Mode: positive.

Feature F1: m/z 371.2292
371.2281 16 precursor
254.1504 21 C12H20N3O3+
226.1552 10 C11H20N3O2+
215.1390 49 C10H19N2O3+
155.0815 40 C7H11N2O2+
147.0768 15 C5H11N2O3+
130.0504 16 C5H8NO3+
129.1026 45 C6H13N2O+
127.0869 43 C6H11N2O+
86.0965 70 C5H12N+
84.0809 28 C5H10N+
84.0446 19 C4H6NO+
72.0811 42 C4H10N+
70.0654 100 C4H8N+
Composition C17H31N4O5+; not identified further. This scan alone may not settle the call. Retention 2.8 min.

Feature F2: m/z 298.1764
298.1761 28 precursor
223.1443 17 C12H19N2O2+
201.1242 13 C9H17N2O3+
195.1496 12 C11H19N2O+
167.1545 26 C10H19N2+
157.1336 19 C8H17N2O+
129.1026 12 C6H13N2O+
116.0708 79 C5H10NO2+
110.0716 12 C5H8N3+
86.0965 54 C5H12N+
84.0809 17 C5H10N+
84.0444 12 C4H6NO+
72.0811 16 C4H10N+
70.0654 100 C4H8N+
Best ion formula, uncertain: C14H24N3O4+. Retention 2.8 min.

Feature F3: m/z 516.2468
274.1276 6
273.1234 48 C15H17N2O3+
256.1292 40 C11H18N3O4+
245.1288 59 C14H17N2O2+
244.1292 18 C10H18N3O4+
218.1377 6
217.1337 100 C13H17N2O+
159.0764 6 C6H11N2O3+
148.0759 85 C9H10NO+
147.0767 8 C5H11N2O3+
129.1026 15 C6H13N2O+
86.0965 24 C5H12N+
84.0810 24 C5H10N+
70.0654 77 C4H8N+
Best ion formula, uncertain: C25H34N5O7+. Retention 2.8 min.

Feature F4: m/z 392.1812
392.1813 14 precursor
246.1167 9
245.1133 87 C10H17N2O5+
217.1336 14 C13H17N2O+
148.0605 5 C5H10NO4+
130.0502 3
121.0845 4
120.0811 30 C8H10N+
86.0965 6 C5H12N+
84.0809 4
84.0445 3
72.0811 4
71.0687 3
70.0654 100 C4H8N+
Ion C19H26N3O6+, likely [M+H]+ of C19H25N3O6; structure open. Retention 3.0 min.
Ranked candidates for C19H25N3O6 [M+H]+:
- 9% Pro-Phe-Glu, O=C(O)CCC(NC(=O)C(Cc1ccccc1)NC(=O)C1CCCN1)C(=O)O
- 9% Pro-Glu-Phe, O=C(O)CCC(NC(=O)C1CCCN1)C(=O)NC(Cc1ccccc1)C(=O)O
- 3% COC(=O)C(CC(=O)O)NC(=O)C1CCCN1C(=O)C(N)Cc1ccccc1 (in silico)
- 79% something else

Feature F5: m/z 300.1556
284.1031 44
261.1230 18
259.1161 33 C10H17N3O5+•
211.1080 61 C10H15N2O3+
197.1291 63 C10H17N2O2+
170.0604 17 C11H8NO+
141.1026 22 C7H13N2O+
130.0656 48 C9H8N+
129.1025 21 C6H13N2O+
116.0708 56 C5H10NO2+
86.0965 83 C5H12N+
84.0445 37 C4H6NO+
72.0810 30 C4H10N+
70.0654 100 C4H8N+
Best ion formula, uncertain: C13H22N3O5+. Retention 3.0 min.

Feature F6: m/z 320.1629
173.0928 38 C7H13N2O3+
171.1132 24 C8H15N2O2+
150.0587 64
144.1216 11
143.1182 100 C7H15N2O+
129.1027 18 C6H13N2O+
120.0811 35 C8H10N+
104.0530 26
86.0965 74 C5H12N+
84.0809 11 C5H10N+
84.0445 11 C4H6NO+
75.0556 21 C2H7N2O+
72.0811 20 C4H10N+
70.0655 70 C4H8N+
Best ion formula, uncertain: C16H22N3O4+. Retention 3.0 min.
Ranked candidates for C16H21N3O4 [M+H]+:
- 13% Pro-Gly-Phe, O=C(CNC(=O)C1CCCN1)NC(Cc1ccccc1)C(=O)O
- 8% Phe-Pro-Gly, NC(Cc1ccccc1)C(=O)N1CCCC1C(=O)NCC(=O)O
- 6% Gly-Pro-Phe, NCC(=O)N1CCCC1C(=O)NC(Cc1ccccc1)C(=O)O
- 73% something else

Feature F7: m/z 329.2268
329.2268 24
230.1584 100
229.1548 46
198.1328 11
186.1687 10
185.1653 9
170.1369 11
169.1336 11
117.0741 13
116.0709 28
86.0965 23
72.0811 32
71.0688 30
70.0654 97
Composition C16H30N3O4+; not identified further. Likely class: Carboxylic acids and derivatives. What was isolated is the M+1 isotope of that ion. Retention 3.1 min.

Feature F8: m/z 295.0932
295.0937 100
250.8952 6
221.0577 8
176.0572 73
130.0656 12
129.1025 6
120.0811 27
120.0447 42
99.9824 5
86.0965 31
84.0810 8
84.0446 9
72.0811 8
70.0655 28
Tentative formulas, best first: C14H19N2OS2+ (score 0.52, explains 82%). The first would be C14H18N2OS2 as [M+H]+. Under C14H19N2OS2+: fragments: 176.0572 C7H14NS2+, 130.0656 C9H8N+, 129.1025 C6H13N2O+, 120.0811 C8H10N+, 120.0447 C7H6NO+, 86.0965 C5H12N+, 84.0810 C5H10N+, 84.0446 C4H6NO+, 72.0811 C4H10N+, 70.0655 C4H8N+. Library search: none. Retention 3.2 min.

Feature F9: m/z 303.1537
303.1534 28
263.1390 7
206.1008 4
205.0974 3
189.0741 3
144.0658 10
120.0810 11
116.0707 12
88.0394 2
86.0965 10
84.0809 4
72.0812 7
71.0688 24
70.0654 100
Small ions: 144.0658 C6H10NO3+, 120.0810 C8H10N+, 116.0707 C5H10NO2+, 86.0965 C5H12N+, 72.0812 C4H10N+, 70.0654 C4H8N+. No formula scored well. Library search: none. Retention 3.2 min.

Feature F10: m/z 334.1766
334.1764 11 precursor
264.1425 8
263.1391 54 C14H19N2O3+
169.0974 31 C8H13N2O2+
166.0865 5 C9H12NO2+
148.0608 7 C5H10NO4+
142.1058 3
142.0866 4 C7H12NO2+
141.1027 46 C7H13N2O+
130.0502 3
120.0811 7 C8H10N+
102.0552 3
71.0687 4
70.0654 100 C4H8N+
[M+H]+ of C17H23N3O4; probably Ala-Pro-Phe, CC(N)C(=O)N1CCCC1C(=O)NC(Cc1ccccc1)C(=O)O or a near isomer. Likely class: Polypeptides. Retention 3.2 min.
Ranked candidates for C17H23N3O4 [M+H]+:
- 73% Ala-Pro-Phe, CC(N)C(=O)N1CCCC1C(=O)NC(Cc1ccccc1)C(=O)O
- 27% something else

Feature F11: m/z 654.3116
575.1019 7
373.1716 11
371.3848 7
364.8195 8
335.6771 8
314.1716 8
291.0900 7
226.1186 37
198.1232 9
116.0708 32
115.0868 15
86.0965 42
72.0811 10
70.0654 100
Small ions: 116.0708 C5H10NO2+, 115.0868 C5H11N2O+, 86.0965 C5H12N+, 72.0811 C4H10N+, 70.0654 C4H8N+. No formula scored well. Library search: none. Retention 3.5 min.

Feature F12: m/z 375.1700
243.0796 2
215.0849 4
168.0852 2
167.0817 23 C8H11N2O2+
129.1027 1
117.0742 7
116.0709 100 C5H10NO2+
110.0714 1
86.0965 4 C5H12N+
84.0810 2
84.0445 1
72.0811 1
70.0655 16 C4H8N+
56.0500 3
Ion C15H27N4O5S+, likely [M+H]+ of C15H26N4O5S; structure open. Retention 3.6 min.
Ranked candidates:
- 15% Gln-Met-Pro, CSCCC(NC(=O)C(N)CCC(N)=O)C(=O)N1CCCC1C(=O)O as [M+H]+
- 11% CSCCC(NC(=O)C1CCC(=O)N1)C(=O)N1CCCC1C(=O)O as [M+NH4]+ (in silico)
- 74% something else

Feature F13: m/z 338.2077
338.2076 13 precursor
241.1550 9 C12H21N2O3+
224.1481 8
223.1442 60 C12H19N2O2+
196.1536 6
195.1499 53 C11H19N2O+
168.1579 9
167.1545 100 C10H19N2+
128.0710 29 C6H10NO2+
98.0965 28 C6H12N+
86.0965 7 C5H12N+
84.0810 21 C5H10N+
72.0811 8 C4H10N+
70.0655 19 C4H8N+
Ion C17H28N3O4+, likely [M+H]+ of C17H27N3O4; structure open. Likely class: Carboxylic acids and derivatives. Retention 3.8 min.

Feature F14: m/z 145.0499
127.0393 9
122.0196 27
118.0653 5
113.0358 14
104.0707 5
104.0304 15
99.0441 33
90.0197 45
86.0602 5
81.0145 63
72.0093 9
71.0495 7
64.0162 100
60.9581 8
Composition C6H9O4+; not identified further. Possibly formed in the source. Much of the strong signal is not assigned to this ion. Retention 3.8 min.

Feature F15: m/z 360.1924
360.1924 4 precursor
263.1390 8 C14H19N2O3+
246.1320 5
245.1285 34 C14H17N2O2+
229.1547 4 C11H21N2O3+
218.1373 9
217.1337 66 C13H17N2O+
201.1241 2
188.0710 2
120.0811 14 C8H10N+
116.0708 24 C5H10NO2+
86.0965 3
71.0687 4
70.0654 100 C4H8N+
[M+H]+ of C19H25N3O4; probably Phe-Pro-Pro, NC(Cc1ccccc1)C(=O)N1CCCC1C(=O)N1CCCC1C(=O)O or a near isomer. Likely class: Polypeptides. Retention 3.8 min.
Ranked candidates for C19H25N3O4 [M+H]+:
- 73% Phe-Pro-Pro, NC(Cc1ccccc1)C(=O)N1CCCC1C(=O)N1CCCC1C(=O)O
- 27% something else

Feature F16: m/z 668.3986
555.3129 5 C25H43N6O8+
308.1967 9 C16H26N3O3+
248.1242 8 C9H18N3O5+
230.1138 7 C9H16N3O4+
211.1444 20 C11H19N2O2+
183.1497 37 C10H19N2O+
147.0768 12 C5H11N2O3+
130.0503 2
129.1024 2
126.0553 12 C6H8NO2+
98.0602 12 C5H8NO+
86.0965 35 C5H12N+
71.0688 5
70.0655 100 C4H8N+
[M+H]+ of C31H53N7O9; a weak lead is CCC(C)C(N)C(=O)N1CCCC1C(=O)N1CCCC1C(=O)NC(CC(C)C)C(=O)NC(C(=O)NC(CCC(N)=O)C(=O)O)C(C)O or something close to it. Likely class: Polypeptides. Retention 3.8 min.
Ranked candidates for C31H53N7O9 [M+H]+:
- 20% CCC(C)C(N)C(=O)N1CCCC1C(=O)N1CCCC1C(=O)NC(CC(C)C)C(=O)NC(C(=O)NC(CCC(N)=O)C(=O)O)C(C)O
- 80% something else

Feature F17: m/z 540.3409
540.3412 4 precursor
428.2583 5
427.2553 22 C20H35N4O6+
330.2028 4 C15H28N3O5+
308.1974 4
215.1393 4 C10H19N2O3+
211.1443 33 C11H19N2O2+
183.1497 34 C10H19N2O+
126.0553 11 C6H8NO2+
98.0603 9 C5H8NO+
86.0965 36 C5H12N+
84.0809 8 C5H10N+
72.0811 4
70.0654 100 C4H8N+
[M+H]+ of C26H45N5O7; a weak lead is CCC(C)C(N)C(=O)N1CCCC1C(=O)N1CCCC1C(=O)NC(CC(C)C)C(=O)NC(C(=O)O)C(C)O or something close to it. Retention 3.9 min.
Ranked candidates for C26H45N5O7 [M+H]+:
- 28% CCC(C)C(N)C(=O)N1CCCC1C(=O)N1CCCC1C(=O)NC(CC(C)C)C(=O)NC(C(=O)O)C(C)O
- 3% CCC(C)C(N)C(=O)N1CCCC1C(=O)N1CCCC1C(=O)NC(C(=O)NC(C(=O)O)C(C)O)C(C)CC (in silico)
- 3% CC(C)CC(N)C(=O)N1CCCC1C(=O)N1CCCC1C(=O)NC(CC(C)C)C(=O)NC(C(=O)O)C(C)O (in silico)
- 66% something else

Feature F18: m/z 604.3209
311.1974 4 C16H27N2O4+
255.1698 7 C13H23N2O3+
231.1172 7
230.1136 100 C9H16N3O4+
229.1548 4
227.1753 11 C12H23N2O2+
213.0874 8 C9H13N2O4+
197.1294 3
133.0612 4
128.1074 15 C7H14NO+
116.0710 3
86.0965 22 C5H12N+
72.0810 9 C4H10N+
70.0654 57 C4H8N+
Best ion formula, uncertain: C26H46N5O11+. Retention 3.9 min.

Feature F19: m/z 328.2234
213.1601 35 C11H21N2O2+
186.1690 6
185.1654 84 C10H21N2O+
137.0945 3
136.0761 4
116.0709 100 C5H10NO2+
95.9075 3
86.0966 72 C5H12N+
72.0811 31 C4H10N+
70.0655 34 C4H8N+
57.9698 3
[M+H]+ of C16H29N3O4; a weak lead is Leu-Val-Pro, CC(C)CC(N)C(=O)NC(C(=O)N1CCCC1C(=O)O)C(C)C or something close to it. Likely class: Carboxylic acids and derivatives. Retention 4.1 min.
Ranked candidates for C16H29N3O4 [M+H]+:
- 10% Ile-Val-Pro, CCC(C)C(N)C(=O)NC(C(=O)N1CCCC1C(=O)O)C(C)C
- 8% Val-Ile-Pro, CCC(C)C(NC(=O)C(N)C(C)C)C(=O)N1CCCC1C(=O)O
- 6% Leu-Val-Pro, CC(C)CC(N)C(=O)NC(C(=O)N1CCCC1C(=O)O)C(C)C
- 4% Val-Leu-Pro, CC(C)CC(NC(=O)C(N)C(C)C)C(=O)N1CCCC1C(=O)O
- 72% something else

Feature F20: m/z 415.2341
415.2342 14 precursor
303.1535 10
302.1499 56 C16H20N3O3+
229.1550 2
211.1444 19 C11H19N2O2+
205.0976 12 C11H13N2O2+
188.0709 16 C11H10NO2+
183.1495 20 C10H19N2O+
159.0916 2
120.0810 2
98.0603 4 C5H8NO+
86.0965 12 C5H12N+
71.0688 2
70.0654 100 C4H8N+
[M+H]+ of C22H30N4O4; a weak lead is CCC(C)C(N)C(=O)N1CCCC1C(=O)NC(Cc1c[nH]c2ccccc12)C(=O)O or something close to it. Likely class: Carboxylic acids and derivatives. Retention 4.5 min.
Ranked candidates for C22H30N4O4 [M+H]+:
- 17% CC(C)CC(N)C(=O)N1CCCC1C(=O)NC(Cc1c[nH]c2ccccc12)C(=O)O
- 6% CCC(C)C(N)C(=O)N1CCCC1C(=O)NC(Cc1c[nH]c2ccccc12)C(=O)O
- 77% something else

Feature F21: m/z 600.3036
356.1809 8 C16H26N3O6+
303.9357 7
257.1285 58 C15H17N2O2+
229.1546 11 C11H21N2O3+
229.1336 37 C14H17N2O+
201.1392 100 C13H17N2+
173.8267 7
169.1339 14 C9H17N2O+
133.0843 9
132.0811 59 C9H10N+
86.0965 14 C5H12N+
84.0809 14 C5H10N+
72.0811 9 C4H10N+
70.0654 66 C4H8N+
Ion C30H42N5O8+, likely [M+H]+ of C30H41N5O8; structure open. Retention 4.6 min.

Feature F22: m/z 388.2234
388.2235 34 precursor
291.1707 31 C16H23N2O3+
258.1312 8
257.1285 27 C15H17N2O2+
229.1339 8 C14H17N2O+
202.1431 4
201.1392 63 C13H17N2+
132.0811 65 C9H10N+
120.0811 56 C8H10N+
98.0604 4 C5H8NO+
86.0966 7 C5H12N+
84.0809 9 C5H10N+
71.0688 7
70.0654 100 C4H8N+
Best ion formula, uncertain: C21H30N3O4+. Retention 4.7 min.

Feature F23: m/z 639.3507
608.9098 9
525.9539 8
489.0586 9
257.1287 35 C15H17N2O2+
244.1293 17 C10H18N3O4+
229.1550 13 C11H21N2O3+
229.1337 31 C14H17N2O+
201.1392 100 C13H17N2+
181.1006 7 C14H13+
132.0812 75 C9H10N+
86.0963 11 C5H12N+
84.0809 16 C5H10N+
72.0810 12 C4H10N+
70.0654 76 C4H8N+
Ion C33H47N6O7+, likely [M+H]+ of C33H46N6O7; structure open. Retention 4.9 min.

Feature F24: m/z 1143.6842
872.6855 7
572.3425 8
473.2766 11
320.2691 6
279.1710 7 C15H23N2O3+
245.1291 7 C14H17N2O2+
217.1338 10 C13H17N2O+
197.1287 34 C10H17N2O2+
169.1337 56 C9H17N2O+
126.0555 10 C6H8NO2+
120.0811 9 C8H10N+
98.0601 10 C5H8NO+
72.0811 25 C4H10N+
70.0654 100 C4H8N+
[2M+H]+ of C30H45N5O6; a weak lead is CC(C)CC(NC(=O)C(Cc1ccccc1)NC(=O)C1CCCN1C(=O)C1CCCN1C(=O)C(N)C(C)C)C(=O)O or something close to it. Likely class: Polypeptides. Another ion of the same compound would help confirm this. Retention 4.9 min.

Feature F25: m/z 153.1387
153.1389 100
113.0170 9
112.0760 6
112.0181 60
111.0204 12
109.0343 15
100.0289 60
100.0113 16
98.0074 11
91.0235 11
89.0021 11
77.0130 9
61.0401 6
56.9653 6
No formula scored well. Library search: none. Retention 5.1 min.

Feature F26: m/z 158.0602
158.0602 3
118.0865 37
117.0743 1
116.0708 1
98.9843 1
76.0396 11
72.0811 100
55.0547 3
No formula scored well. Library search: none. Retention 5.1 min.

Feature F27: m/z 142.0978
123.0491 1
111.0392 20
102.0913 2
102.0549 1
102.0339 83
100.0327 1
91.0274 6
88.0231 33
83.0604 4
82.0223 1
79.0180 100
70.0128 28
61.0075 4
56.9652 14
Best ion formula, uncertain: C6H12N3O+. The call may need more than this one scan. Much of the strong signal is not assigned to this ion. Retention 5.6 min.

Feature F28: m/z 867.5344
524.0795 6
474.2818 6
473.2758 50
360.1911 7
297.2005 6
296.1968 43 C15H26N3O3+
279.1697 8
245.1287 7 C14H17N2O2+
217.1337 10 C13H17N2O+
197.1290 100 C10H17N2O2+
170.1373 7
169.1337 65 C9H17N2O+
120.0810 20 C8H10N+
70.0654 88 C4H8N+
Ion C45H71N8O9+, likely [M+H]+ of C45H70N8O9; structure open. Likely class: Polypeptides. Retention 5.7 min.

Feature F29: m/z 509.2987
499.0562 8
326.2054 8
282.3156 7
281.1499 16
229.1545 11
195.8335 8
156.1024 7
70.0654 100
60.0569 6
Small ions: 156.1024 C8H14NO2+, 70.0654 C4H8N+. No formula scored well. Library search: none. Retention 6.0 min.

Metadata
Organism or sample type: Staphylococcus aureus
Instrument: Q Exactive
Preparation in this study: Culture supernatant sampled every 30 min; reverse-phase C18 LC-MS/MS on a Q Exactive, electrospray positive mode.
This injection: material: culture supernatant; time: 190 min; strain: USA300; medium: RPMI + 10% LB; method: C18 reverse phase, positive ESI, Q Exactive
Title: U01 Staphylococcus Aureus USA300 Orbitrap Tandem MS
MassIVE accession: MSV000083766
